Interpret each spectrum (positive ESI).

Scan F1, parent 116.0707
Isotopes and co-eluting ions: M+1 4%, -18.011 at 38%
70.0653:100[C4H8N+ (loss of CH2O2)] 116.0707:26[C5H10NO2+ precursor]
What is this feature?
C5H10NO2+; most likely C5H9NO2 as [M+H]+. No structure assigned. Likely class: Carboxylic acids and derivatives. This scan alone may not settle the call. Confidence 0.73. Observed at 14.1 min. CE 30.
Chance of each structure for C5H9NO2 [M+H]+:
- Proline, O=C(O)C1CCCN1 (0.32)
- other (0.68)

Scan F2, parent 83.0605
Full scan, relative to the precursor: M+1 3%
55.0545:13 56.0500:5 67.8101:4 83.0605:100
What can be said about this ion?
C4H7N2+; most likely C4H6N2 as [M+H]+. No structure assigned. Observed at 14.0 min. CE 30.

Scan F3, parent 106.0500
60.0447:100[C2H6NO+ (loss of CH2O2)] 64.9274:14 88.0393:20[C3H6NO2+ (loss of H2O)]
Annotation?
[M+H]+ of C3H7NO3; best candidate, uncertain: SERINE, NC(CO)C(=O)O. Likely class: Carboxylic acids and derivatives. Confidence 0.62. Observed at 14.0 min. CE 30.
Chance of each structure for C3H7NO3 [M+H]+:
- SERINE, NC(CO)C(=O)O (0.62)
- other (0.38)

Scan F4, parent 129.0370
58.9955:8[C2H3S+ (loss of C4H6O)] 61.0109:100[C2H5S+ (loss of C4H4O)] 83.0605:56 89.0343:8 101.0417:8[C5H9S+ (loss of CO)]
Which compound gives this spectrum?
[M+H]+ of C6H8OS; best candidate, uncertain: Furfuryl methyl sulfide, CSCc1ccco1. Confidence 0.63. The spectrum may be mixed. Observed at 14.1 min. CE 30.
Chance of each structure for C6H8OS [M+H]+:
- Furfuryl methyl sulfide, CSCc1ccco1 (0.63)
- other (0.37)

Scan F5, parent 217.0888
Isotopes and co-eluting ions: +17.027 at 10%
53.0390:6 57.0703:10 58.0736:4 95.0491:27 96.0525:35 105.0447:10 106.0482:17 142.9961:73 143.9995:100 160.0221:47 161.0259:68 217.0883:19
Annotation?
Probably not a sample metabolite as such: magnesium adduct ion, MgC4H16N3O4Na+. Confidence 0.55. Observed at 14.0 min. CE 30.

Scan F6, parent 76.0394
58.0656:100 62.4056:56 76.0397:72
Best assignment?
Ion formula C2H6NO2+; adduct and structure open. This scan alone may not settle the call. Much of the strong signal is not assigned to this ion. Observed at 14.0 min. CE 30.

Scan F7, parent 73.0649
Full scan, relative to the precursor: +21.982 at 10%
55.0546:100[C4H7+ (loss of H2O)] 73.0650:21[C4H9O+ precursor]
Which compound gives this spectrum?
C4H9O+; most likely C4H8O as [M+H]+. No structure assigned. Likely class: Organooxygen compounds. Confidence 0.95. Observed at 14.1 min. CE 30.
Chance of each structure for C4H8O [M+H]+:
- Butanone, CCC(C)=O (0.47)
- 2-methylpropanal, CC(C)C=O (0.11)
- other (0.42)

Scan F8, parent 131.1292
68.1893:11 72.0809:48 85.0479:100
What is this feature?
C5H15N4+; most likely C5H14N4 as [M+H]+. No structure assigned. Much of the strong signal is not assigned to this ion. The spectrum may be mixed. Observed at 14.1 min. CE 30.

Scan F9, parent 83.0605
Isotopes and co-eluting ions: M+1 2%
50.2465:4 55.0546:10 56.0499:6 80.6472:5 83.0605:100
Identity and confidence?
C4H7N2+; most likely C4H6N2 as [M+H]+. No structure assigned. Observed at 14.1 min. CE 30.

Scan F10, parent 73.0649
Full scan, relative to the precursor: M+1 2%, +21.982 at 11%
55.0546:100[C4H7+ (loss of H2O)] 73.0648:25[C4H9O+ precursor]
Identity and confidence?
C4H9O+; most likely C4H8O as [M+H]+. No structure assigned. Confidence 0.88. Observed at 14.1 min. CE 30.
Chance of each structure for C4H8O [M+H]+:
- Butanal, CCCC=O (0.18)
- 2-methylpropanal, CC(C)C=O (0.09)
- Butanone, CCC(C)=O (0.07)
- Cyclobutanol, OC1CCC1 (0.05)
- Tetrahydrofuran, C1CCOC1 (0.03)
- other (0.58)

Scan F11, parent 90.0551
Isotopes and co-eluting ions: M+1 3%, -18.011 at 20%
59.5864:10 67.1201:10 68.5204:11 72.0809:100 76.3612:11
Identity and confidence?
Ion formula C3H8NO2+; adduct and structure open. This scan alone may not settle the call. Much of the strong signal is not assigned to this ion. Observed at 14.0 min. CE 30.

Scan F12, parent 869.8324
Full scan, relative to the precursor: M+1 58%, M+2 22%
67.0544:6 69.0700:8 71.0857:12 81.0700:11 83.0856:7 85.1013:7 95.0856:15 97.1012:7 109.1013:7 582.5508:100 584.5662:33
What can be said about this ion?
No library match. Formula: undetermined. By mass alone: 109.1013 C8H13+, 97.1012 C7H13+, 95.0856 C7H11+, 85.1013 C6H13+, 83.0856 C6H11+, 81.0700 C6H9+, 71.0857 C5H11+, 69.0700 C5H9+, 67.0544 C5H7+. Observed at 14.0 min. CE 30.

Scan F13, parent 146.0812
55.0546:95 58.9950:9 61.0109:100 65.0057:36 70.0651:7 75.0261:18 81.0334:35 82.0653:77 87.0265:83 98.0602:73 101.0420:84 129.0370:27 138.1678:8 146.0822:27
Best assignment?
Ion formula C6H12NO3+; adduct and structure open. The spectrum may be mixed. Observed at 14.0 min. CE 30.

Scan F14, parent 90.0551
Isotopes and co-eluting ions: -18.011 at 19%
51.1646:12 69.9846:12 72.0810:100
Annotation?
Ion formula C3H8NO2+; adduct and structure open. This scan alone may not settle the call. Much of the strong signal is not assigned to this ion. Observed at 14.1 min. CE 30.

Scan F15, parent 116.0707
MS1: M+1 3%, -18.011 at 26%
70.0653:100[C4H8N+ (loss of CH2O2)] 116.0707:24[C5H10NO2+ precursor]
Best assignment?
C5H10NO2+; most likely C5H9NO2 as [M+H]+. No structure assigned. Likely class: Carboxylic acids and derivatives. This scan alone may not settle the call. Confidence 0.73. Observed at 14.1 min. CE 30.
Chance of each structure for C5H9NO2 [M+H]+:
- Proline, O=C(O)C1CCCN1 (0.32)
- other (0.68)

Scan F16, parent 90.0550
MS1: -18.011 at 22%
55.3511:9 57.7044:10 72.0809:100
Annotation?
Ion formula C3H8NO2+; adduct and structure open. This scan alone may not settle the call. Much of the strong signal is not assigned to this ion. Observed at 14.1 min. CE 30.

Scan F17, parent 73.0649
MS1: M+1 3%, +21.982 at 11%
55.0546:100[C4H7+ (loss of H2O)] 73.0649:24[C4H9O+ precursor]
What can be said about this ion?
C4H9O+; most likely C4H8O as [M+H]+. No structure assigned. Confidence 0.88. Observed at 14.2 min. CE 30.
Chance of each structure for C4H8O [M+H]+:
- Butanal, CCCC=O (0.18)
- 2-methylpropanal, CC(C)C=O (0.09)
- Butanone, CCC(C)=O (0.07)
- Cyclobutanol, OC1CCC1 (0.05)
- Tetrahydrofuran, C1CCOC1 (0.03)
- other (0.58)

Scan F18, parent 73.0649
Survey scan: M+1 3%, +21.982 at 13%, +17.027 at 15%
55.0546:100[C4H7+ (loss of H2O)] 73.0649:19[C4H9O+ precursor]
Annotation?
Ion formula C4H9O+; adduct and structure open. This scan alone may not settle the call. Confidence 0.97. Observed at 14.0 min. CE 30.
Chance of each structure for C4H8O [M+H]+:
- 2-methylpropanal, CC(C)C=O (0.13)
- Butanone, CCC(C)=O (0.06)
- Butanal, CCCC=O (0.03)
- other (0.78)

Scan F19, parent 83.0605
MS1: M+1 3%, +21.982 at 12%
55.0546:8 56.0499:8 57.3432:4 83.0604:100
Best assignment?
C4H7N2+; most likely C4H6N2 as [M+H]+. No structure assigned. Observed at 14.2 min. CE 30.

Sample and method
Organism or sample type: Arabidopsis thaliana
Acquired on: Thermo Q Exactive HF hybrid Orbitrap
This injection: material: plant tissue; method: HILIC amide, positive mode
Dataset: Arabidopsis Nit1 knockout metabolomics
